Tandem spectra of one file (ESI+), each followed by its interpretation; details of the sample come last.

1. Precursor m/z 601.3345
104.1079=10;
118.0880=7;
136.0780=7;
155.0100=17 <C3H8O5P+>;
173.0171=11;
261.0363=9 <C6H14O9P+>;
267.2668=18 <C18H35O+>;
285.2719=10;
341.3041=100 <C21H41O3+>;
342.3058=39;
343.3212=9 <C21H43O3+>;
421.2223=9;
421.2693=9 <C21H42O6P+>;
485.2608=10
Annotation?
Likely the lipid LPI 18:0 (C27H53O12P, [M+H]+). Confidence 0.75. tR 6.8 min.

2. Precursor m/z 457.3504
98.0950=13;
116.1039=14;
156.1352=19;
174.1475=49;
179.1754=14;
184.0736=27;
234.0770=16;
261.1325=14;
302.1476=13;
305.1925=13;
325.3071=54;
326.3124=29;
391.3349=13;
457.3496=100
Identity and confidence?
Small ions: 98.0950 C6H12N+. tR 7.6 min.

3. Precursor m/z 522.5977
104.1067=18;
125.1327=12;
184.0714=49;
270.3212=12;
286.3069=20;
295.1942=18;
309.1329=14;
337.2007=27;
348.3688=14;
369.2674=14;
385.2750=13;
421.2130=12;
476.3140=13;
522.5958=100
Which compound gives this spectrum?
Small ions: 125.1327 C9H17+, 104.1067 C5H14NO+. Commonly read as 104.1067 (choline), though other structures fit. tR 7.7 min.

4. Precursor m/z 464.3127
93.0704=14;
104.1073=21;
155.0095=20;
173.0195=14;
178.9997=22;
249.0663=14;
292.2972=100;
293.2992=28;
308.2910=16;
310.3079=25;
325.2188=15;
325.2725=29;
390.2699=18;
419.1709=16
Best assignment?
Small ions: 104.1073 C5H14NO+, 93.0704 C7H9+. Commonly read as 104.1073 (choline), though other structures fit. tR 6.5 min.

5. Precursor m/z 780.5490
124.1207=14;
138.0537=13 <C7H8NO2+>;
146.9859=14;
184.0716=100;
263.2375=13 <C18H31O+>;
405.1756=14;
466.3314=14;
565.0181=15;
597.4963=18 <C36H70O4P+>;
598.4865=20;
721.4864=16;
722.5419=15 <C42H77NO6P+ loss of C2H2O2>;
723.4919=16 <C41H72O8P+ loss of C3H7N>;
780.5519=42 <C44H79NO8P+ precursor>
What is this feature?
Likely the lipid PC 36:5 (C44H78NO8P, [M+H]+). Confidence 0.75. tR 7.3 min.

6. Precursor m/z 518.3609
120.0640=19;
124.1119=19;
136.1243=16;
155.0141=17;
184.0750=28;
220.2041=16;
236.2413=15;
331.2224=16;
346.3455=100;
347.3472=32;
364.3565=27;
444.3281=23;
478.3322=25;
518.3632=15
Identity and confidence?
Small ions: 124.1119 C8H14N+, 120.0640 C4H10NO3+. tR 7.5 min.

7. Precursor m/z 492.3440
104.1075=19 <C5H14NO+>;
155.0110=16;
157.0173=10;
184.0723=18;
240.0966=15;
308.9440=10;
318.3153=13 <C22H40N+>;
320.3287=100 <C22H42N+>;
321.3309=27;
338.3444=28;
418.3077=11 <C22H45NO4P+ loss of C3H6O2>;
447.2790=14;
474.3304=15 <C25H49NO5P+ loss of H2O>;
475.3267=13
Best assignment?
Ion formula probably C25H51NO6P+. Confidence 0.58. tR 7.1 min.

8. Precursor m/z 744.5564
109.1003=11 <C8H13+>;
133.0856=15;
183.8918=8;
184.0722=100;
186.0682=7;
188.1075=10 <C12H14NO+>;
265.2630=11 <C17H33N2+>;
270.3158=11 <C18H40N+>;
310.3098=8 <C20H40NO+>;
339.2783=9;
547.3363=13 <C26H50N3O7P+•>;
603.5367=36;
604.5360=30;
605.5480=13
Annotation?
Ion formula probably C40H79N3O7P+. This scan alone may not settle the call. Confidence 0.58. tR 7.3 min.

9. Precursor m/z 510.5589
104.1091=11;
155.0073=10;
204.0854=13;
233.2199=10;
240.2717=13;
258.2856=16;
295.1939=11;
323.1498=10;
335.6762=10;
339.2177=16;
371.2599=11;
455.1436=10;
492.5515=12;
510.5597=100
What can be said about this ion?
Ion formula probably C34H72NO+. This scan alone may not settle the call. Some main peaks are unassigned, so the spectrum may be mixed. tR 7.9 min.

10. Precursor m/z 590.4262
121.0637=31 <C8H9O+>;
131.0674=15;
133.0856=100;
165.0911=34 <C10H13O2+>;
177.1115=27;
180.1185=16;
209.1153=29 <C12H17O3+>;
247.2019=43;
291.2314=69 <C19H31O2+>;
292.2310=20;
311.2566=20 <C19H35O3+>;
313.2039=17 <C20H27NO2+•>;
335.2454=25;
403.2331=19 <C20H35O8+>
What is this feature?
Tentatively CCCCCCCCCc1ccc(OCCOCCOCCOCCOCCOCCOCCOCCO)cc1 (C31H56O9, [M+NH4]+). This scan alone may not settle the call. Confidence 0.64. tR 7.1 min.
Candidates for C31H56O9 [M+NH4]+, with the chance of each: CCCCCCCCCc1ccc(OCCOCCOCCOCCOCCOCCOCCOCCO)cc1: 64% | other: 36%

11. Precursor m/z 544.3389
104.1060=15 <C5H14NO+>;
121.1031=6;
146.9818=17;
153.0646=7;
184.0718=100;
185.0735=12;
217.0885=7;
294.2422=7 <C18H32NO2+>;
320.0879=6 <C12H19NO7P+>;
337.2658=13;
350.9877=6;
371.2681=6 <C21H40O3P+>;
483.2451=11;
486.2639=7
Best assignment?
Ion formula probably C28H51NO7P+. Class: Glycerophospholipids. Confidence 0.67. tR 6.1 min.

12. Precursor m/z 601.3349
111.1111=7;
116.0748=6;
133.0878=13;
157.1395=7;
267.2719=7;
320.2693=7;
335.0695=12;
341.3028=100 <C21H41O3+>;
342.3066=34;
383.2605=6 <C18H39O8+>;
485.2644=10 <C25H42O7P+>;
486.2660=10;
491.8112=7;
544.3345=9
What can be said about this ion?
A weak lead: LPI 18:0, C27H53O12P, [M+H]+. This scan alone may not settle the call. Confidence 0.52. tR 6.8 min.

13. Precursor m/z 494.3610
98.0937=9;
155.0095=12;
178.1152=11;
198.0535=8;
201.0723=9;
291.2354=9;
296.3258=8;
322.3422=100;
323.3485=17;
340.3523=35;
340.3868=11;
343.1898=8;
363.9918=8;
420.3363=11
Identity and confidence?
Ion formula probably C25H53NO6P+. This scan alone may not settle the call. tR 7.7 min.

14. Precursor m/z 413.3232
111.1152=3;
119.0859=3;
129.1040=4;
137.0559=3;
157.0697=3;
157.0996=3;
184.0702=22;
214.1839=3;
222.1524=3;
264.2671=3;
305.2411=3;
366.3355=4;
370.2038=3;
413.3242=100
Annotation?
Small ions: 119.0859 C9H11+, 111.1152 C8H15+. tR 8.0 min.

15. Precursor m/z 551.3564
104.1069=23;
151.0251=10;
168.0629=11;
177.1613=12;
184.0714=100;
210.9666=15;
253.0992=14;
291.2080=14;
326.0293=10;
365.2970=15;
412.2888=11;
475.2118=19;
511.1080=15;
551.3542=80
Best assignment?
Small ions: 104.1069 C5H14NO+. Commonly read as 104.1069 (choline), though other structures fit. tR 6.8 min.

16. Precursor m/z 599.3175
104.1081=7;
112.0855=8;
121.1097=8;
133.0864=12 <C6H13O3+>;
155.0094=13 <C3H8O5P+>;
184.0746=12;
261.0359=12 <C6H14O9P+>;
265.2506=8 <C18H33O+>;
275.9877=8;
339.2873=100 <C21H39O3+>;
340.2875=22;
341.3038=24 <C21H41O3+>;
342.3112=17;
446.2243=7
Best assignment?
Likely the lipid LPI 18:1 (C27H51O12P, [M+H]+). Confidence 0.75. tR 6.4 min.

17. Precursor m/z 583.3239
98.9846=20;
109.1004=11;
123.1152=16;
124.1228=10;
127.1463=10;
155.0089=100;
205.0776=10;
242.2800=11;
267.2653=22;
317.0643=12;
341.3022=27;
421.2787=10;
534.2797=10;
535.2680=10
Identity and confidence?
Small ions: 109.1004 C8H13+. tR 6.9 min.

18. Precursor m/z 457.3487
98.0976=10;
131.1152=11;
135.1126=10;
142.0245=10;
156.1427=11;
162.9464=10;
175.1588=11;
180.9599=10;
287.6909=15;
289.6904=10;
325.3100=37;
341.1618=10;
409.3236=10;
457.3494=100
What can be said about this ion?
Mass differences fit C5H8O4 to 325.3100. tR 7.6 min.

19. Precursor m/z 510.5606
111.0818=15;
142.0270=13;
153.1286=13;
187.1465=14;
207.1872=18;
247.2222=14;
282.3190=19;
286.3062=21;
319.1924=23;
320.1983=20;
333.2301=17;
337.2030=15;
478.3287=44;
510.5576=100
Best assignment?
Unassigned. tR 7.8 min.

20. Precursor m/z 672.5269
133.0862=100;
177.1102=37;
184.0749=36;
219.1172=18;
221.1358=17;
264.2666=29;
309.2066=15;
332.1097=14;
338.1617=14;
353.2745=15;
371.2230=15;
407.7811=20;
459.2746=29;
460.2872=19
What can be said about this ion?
Small ions: 133.0862 C6H13O3+. Commonly read as 133.0862 (polyethylene glycol unit), though other structures fit. tR 7.8 min.

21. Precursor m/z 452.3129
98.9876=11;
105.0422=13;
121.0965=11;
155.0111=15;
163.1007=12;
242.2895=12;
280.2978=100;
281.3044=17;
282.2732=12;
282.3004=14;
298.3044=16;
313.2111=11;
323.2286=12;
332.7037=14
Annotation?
Ion formula probably C22H47NO6P+. This scan alone may not settle the call. tR 6.8 min.

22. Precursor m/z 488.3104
120.9646=17;
157.1046=12;
176.9905=92 <C3H7NaO5P+>;
194.9998=12;
233.0774=15;
271.1838=11;
304.2174=12;
320.3306=46 <C22H42N+>;
339.2552=11;
365.3018=22 <C21H42NaO3+>;
434.1957=12;
445.2676=100 <C21H43NaO6P+ loss of C2H5N>;
446.2736=22;
447.2776=25
What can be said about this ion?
A weak lead: LPE O-18:1, C23H48NO6P, [M+Na]+. Confidence 0.58. tR 7.3 min.

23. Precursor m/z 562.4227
104.1076=100 <C5H14NO+>;
123.1131=8;
127.1130=9;
184.0734=39;
219.1719=8;
264.2755=8;
286.3063=11;
319.1853=8;
323.1897=9;
426.3327=8;
428.3220=14;
503.2911=8;
506.3687=8;
562.4217=26 <C30H61NO6P+ precursor>
What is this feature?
Ion formula probably C30H61NO6P+. This scan alone may not settle the call. Confidence 0.83. tR 7.8 min.

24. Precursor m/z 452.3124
144.1014=17 <C7H14NO2+>;
155.0097=17 <C3H8O5P+>;
172.0838=12;
175.1510=17;
179.9825=13;
180.9599=12;
264.2655=28;
280.2476=15;
280.2985=100 <C19H38N+>;
281.3071=20;
298.3109=24 <C19H40NO+>;
299.3147=14;
373.2277=12;
378.2811=15
Which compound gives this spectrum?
Ion formula probably C22H47NO6P+. This scan alone may not settle the call. Confidence 0.85. tR 6.9 min.

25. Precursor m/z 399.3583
116.0705=16 <C5H10NO2+>;
129.1027=10 <C6H13N2O+>;
133.0641=22 <C9H9O+>;
221.1020=9;
239.2338=9;
280.1114=9;
285.2115=9;
296.2926=100 <C19H38NO+>;
297.2969=22;
300.2227=9;
324.6601=8;
327.2262=9;
337.1971=11;
339.2169=11
What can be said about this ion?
Ion formula probably C23H47N2O3+. This scan alone may not settle the call. Confidence 0.71. tR 6.1 min.
Candidates for C23H46N2O3 [M+H]+, with the chance of each: pendecamaine, CCCCCCCCCCCCCCCC(=O)NCCC[N+](C)(C)CC(=O)[O-]: 31% | other: 69%

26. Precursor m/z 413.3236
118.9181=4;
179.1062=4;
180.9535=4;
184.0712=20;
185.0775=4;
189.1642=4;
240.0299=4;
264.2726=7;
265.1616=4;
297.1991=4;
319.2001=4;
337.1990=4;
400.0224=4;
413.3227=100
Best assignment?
No confident match or formula. tR 7.9 min.

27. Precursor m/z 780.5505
126.0884=10;
143.1591=11;
145.1089=16;
146.9804=16;
155.0086=12 <C3H8O5P+>;
184.0714=100;
433.1772=10;
536.3130=12 <C29H47NO6P+>;
599.4930=10;
600.5177=11;
721.4575=10;
722.4803=10 <C41H71O8P+•>;
723.5012=11;
780.5464=13 <C44H79NO8P+ precursor>
What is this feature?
Likely formula C44H78NO8P ([M+H]+, ion C44H79NO8P+). Confidence 0.75. tR 7.3 min.

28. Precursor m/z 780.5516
144.1132=7;
146.9811=29;
184.0729=100;
204.0970=6;
267.1659=8;
361.2759=7;
366.1380=8;
597.4828=9;
598.4857=7;
721.4785=13 <C41H70O8P+ loss of C3H9N>;
722.4874=7;
722.5399=7;
723.4904=13 <C41H72O8P+ loss of C3H7N>;
780.5496=45 <C44H79NO8P+ precursor>
What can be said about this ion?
Likely formula C44H78NO8P ([M+H]+, ion C44H79NO8P+). Class: Glycerophospholipids. Confidence 0.92. tR 7.8 min.

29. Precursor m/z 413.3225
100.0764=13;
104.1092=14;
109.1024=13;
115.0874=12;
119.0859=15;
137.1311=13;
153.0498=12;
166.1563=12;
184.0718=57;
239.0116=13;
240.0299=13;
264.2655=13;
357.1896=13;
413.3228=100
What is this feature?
Small ions: 119.0859 C9H11+, 100.0764 C5H10NO+. tR 7.7 min.

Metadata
Source: Homo sapiens
Instrument: maXis
Study design: Sputum from cystic fibrosis patients was cultured at different pH values (5 to 8.5) to see how pH changes the sputum metabolome. Each patient sample is compared across the pH series, with uncultured sputum and a control series (Con) also included.
Run details: clinical group: cystic fibrosis; material: cystic fibrosis sputum; treatment: uncultured sputum
Dataset: WinCF pH Experiment Dec 2015
Tags: Cystic Fibrosis
